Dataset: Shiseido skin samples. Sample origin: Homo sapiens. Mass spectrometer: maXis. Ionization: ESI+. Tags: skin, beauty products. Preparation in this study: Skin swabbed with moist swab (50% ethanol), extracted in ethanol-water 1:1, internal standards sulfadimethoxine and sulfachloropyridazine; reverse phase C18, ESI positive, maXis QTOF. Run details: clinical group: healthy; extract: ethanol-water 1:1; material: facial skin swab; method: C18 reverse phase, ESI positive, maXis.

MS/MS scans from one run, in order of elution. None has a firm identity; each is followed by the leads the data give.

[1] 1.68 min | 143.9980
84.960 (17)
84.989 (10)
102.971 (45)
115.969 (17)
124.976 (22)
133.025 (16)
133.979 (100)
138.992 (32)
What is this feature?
Likely inorganic or metal-containing ion. Confidence 0.80.

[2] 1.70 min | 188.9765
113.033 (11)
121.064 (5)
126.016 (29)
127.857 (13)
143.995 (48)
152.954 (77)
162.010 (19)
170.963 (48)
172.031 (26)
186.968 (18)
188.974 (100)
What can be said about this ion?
Likely inorganic or metal-containing ion. Confidence 0.80.

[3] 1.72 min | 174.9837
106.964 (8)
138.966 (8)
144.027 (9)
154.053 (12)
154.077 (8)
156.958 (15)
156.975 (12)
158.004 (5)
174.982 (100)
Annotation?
Likely inorganic or metal-containing ion. A better scan would help confirm this. Confidence 0.77.

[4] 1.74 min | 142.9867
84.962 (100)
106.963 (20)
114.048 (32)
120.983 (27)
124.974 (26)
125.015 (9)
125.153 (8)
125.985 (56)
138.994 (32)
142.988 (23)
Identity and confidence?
Likely inorganic or metal-containing ion. A better scan would help confirm this. Confidence 0.72.

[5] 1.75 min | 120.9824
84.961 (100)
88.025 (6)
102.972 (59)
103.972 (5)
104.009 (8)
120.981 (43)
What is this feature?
Mass differences fit H2O to 102.972, 2 H2O to 84.961. Formula: undetermined. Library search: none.

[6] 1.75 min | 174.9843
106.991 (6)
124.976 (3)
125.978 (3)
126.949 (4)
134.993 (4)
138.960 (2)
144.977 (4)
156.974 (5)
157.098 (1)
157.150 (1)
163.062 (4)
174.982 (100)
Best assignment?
Likely inorganic or metal-containing ion. A better scan would help confirm this. Confidence 0.66.

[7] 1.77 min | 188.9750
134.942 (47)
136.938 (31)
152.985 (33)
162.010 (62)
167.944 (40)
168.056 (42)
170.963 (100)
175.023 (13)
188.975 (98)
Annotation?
Likely inorganic or metal-containing ion. A better scan would help confirm this. Confidence 0.74.

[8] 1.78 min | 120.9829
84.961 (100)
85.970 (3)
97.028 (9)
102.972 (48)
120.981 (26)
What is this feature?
Mass differences fit H2O to 102.972, 2 H2O to 84.961. Formula: undetermined. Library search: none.

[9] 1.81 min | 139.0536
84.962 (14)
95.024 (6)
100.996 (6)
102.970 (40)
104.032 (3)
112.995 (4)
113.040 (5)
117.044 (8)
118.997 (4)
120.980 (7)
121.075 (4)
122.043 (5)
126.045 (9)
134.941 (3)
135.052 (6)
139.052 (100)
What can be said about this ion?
Likely inorganic or metal-containing ion. A better scan would help confirm this. Confidence 0.74.

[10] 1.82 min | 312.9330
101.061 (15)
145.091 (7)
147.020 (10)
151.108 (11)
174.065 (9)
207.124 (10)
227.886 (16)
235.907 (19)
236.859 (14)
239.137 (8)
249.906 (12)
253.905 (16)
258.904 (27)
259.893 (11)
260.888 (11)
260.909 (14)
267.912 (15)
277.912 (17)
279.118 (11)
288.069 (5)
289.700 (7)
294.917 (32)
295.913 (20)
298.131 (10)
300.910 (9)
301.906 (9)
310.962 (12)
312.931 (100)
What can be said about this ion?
Likely inorganic or metal-containing ion. A better scan would help confirm this. Confidence 0.54.

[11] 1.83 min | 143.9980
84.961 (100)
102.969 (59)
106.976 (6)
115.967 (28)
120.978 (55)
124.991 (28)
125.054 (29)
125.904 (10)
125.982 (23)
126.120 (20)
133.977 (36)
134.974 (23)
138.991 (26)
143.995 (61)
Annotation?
Likely inorganic or metal-containing ion. A better scan would help confirm this. Confidence 0.74.

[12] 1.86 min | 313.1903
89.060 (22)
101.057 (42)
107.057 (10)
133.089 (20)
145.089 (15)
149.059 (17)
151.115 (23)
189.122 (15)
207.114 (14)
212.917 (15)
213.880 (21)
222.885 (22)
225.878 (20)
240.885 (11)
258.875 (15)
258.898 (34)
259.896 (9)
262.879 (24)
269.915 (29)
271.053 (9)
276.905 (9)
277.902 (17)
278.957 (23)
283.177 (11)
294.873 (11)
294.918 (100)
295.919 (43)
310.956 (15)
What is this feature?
Mass differences fit CH2O to 283.177. Fragments with one fitting formula: 89.060 C4H9O2+. Possible markers: 89.060 (polyethylene glycol unit). Formula: undetermined. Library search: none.

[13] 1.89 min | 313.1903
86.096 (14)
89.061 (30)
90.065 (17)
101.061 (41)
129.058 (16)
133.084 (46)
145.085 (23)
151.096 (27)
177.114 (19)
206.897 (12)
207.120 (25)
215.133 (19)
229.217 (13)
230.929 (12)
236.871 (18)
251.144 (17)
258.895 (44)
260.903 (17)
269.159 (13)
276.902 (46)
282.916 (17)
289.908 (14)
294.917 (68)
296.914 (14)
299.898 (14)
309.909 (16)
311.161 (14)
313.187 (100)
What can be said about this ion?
Fragments with one fitting formula: 89.061 C4H9O2+, 86.096 C5H12N+. Possible markers: 89.061 (polyethylene glycol unit), 86.096 (leucine or isoleucine immonium). Formula: undetermined. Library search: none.

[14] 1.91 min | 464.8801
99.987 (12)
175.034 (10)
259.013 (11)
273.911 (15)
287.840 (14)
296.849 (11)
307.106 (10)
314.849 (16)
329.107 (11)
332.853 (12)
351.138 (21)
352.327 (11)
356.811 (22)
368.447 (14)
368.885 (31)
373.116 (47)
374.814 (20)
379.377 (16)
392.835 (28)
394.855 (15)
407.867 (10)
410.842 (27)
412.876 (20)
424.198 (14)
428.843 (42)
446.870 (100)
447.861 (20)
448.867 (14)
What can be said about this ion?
Mass differences fit H2O to 446.870. Formula: undetermined. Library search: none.

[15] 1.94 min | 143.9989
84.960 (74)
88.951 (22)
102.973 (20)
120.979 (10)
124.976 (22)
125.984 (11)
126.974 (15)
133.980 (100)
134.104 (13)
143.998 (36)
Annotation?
Likely inorganic or metal-containing ion. Confidence 0.80.

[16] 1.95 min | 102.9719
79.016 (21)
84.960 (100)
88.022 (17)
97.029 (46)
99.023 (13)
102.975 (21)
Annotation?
Likely inorganic or metal-containing ion. A better scan would help confirm this. Confidence 0.72.

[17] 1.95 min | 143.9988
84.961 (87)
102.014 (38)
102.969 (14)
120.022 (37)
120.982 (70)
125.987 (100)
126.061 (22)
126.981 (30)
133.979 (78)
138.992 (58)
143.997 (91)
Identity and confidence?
Likely inorganic or metal-containing ion. Confidence 0.80.

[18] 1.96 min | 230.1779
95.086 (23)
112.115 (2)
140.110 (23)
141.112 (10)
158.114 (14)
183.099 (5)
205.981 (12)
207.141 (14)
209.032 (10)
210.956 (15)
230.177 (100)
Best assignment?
Best ion formula, uncertain: C12H24NO3+. A better scan would help confirm this.

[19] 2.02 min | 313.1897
75.045 (13) (C3H7O2+)
89.060 (55) (C4H9O2+)
101.061 (100) (C5H9O2+)
107.071 (37) (C4H11O3+)
133.087 (75) (C6H13O3+)
140.103 (12)
145.087 (86) (C7H13O3+)
151.096 (47) (C6H15O4+)
163.098 (23) (C7H15O4+)
177.110 (15)
177.136 (15)
178.127 (12)
184.136 (14)
184.179 (14)
185.899 (18)
189.115 (43)
195.122 (38) (C8H19O5+)
207.126 (48)
225.139 (15)
251.151 (15) (C11H23O6+ (loss of C2H6O2))
252.147 (13)
257.108 (14)
259.898 (27)
269.164 (28)
270.915 (13)
276.914 (40)
286.894 (13)
294.919 (26)
Which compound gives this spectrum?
C13H29O8+; most likely C13H28O8 as [M+H]+. No structure assigned. Likely class: Glycerolipids. A better scan would help confirm this. Confidence 0.89.
Chance of each structure for C13H28O8 [M+H]+: OCCOCCOCCOCC(O)COCCOCCO (in silico): 8%; pentaerythritol ethoxylate (3/4 EO/OH), OCCOCC(COCCO)(COCCO)COCCO: 5%; other: 87%
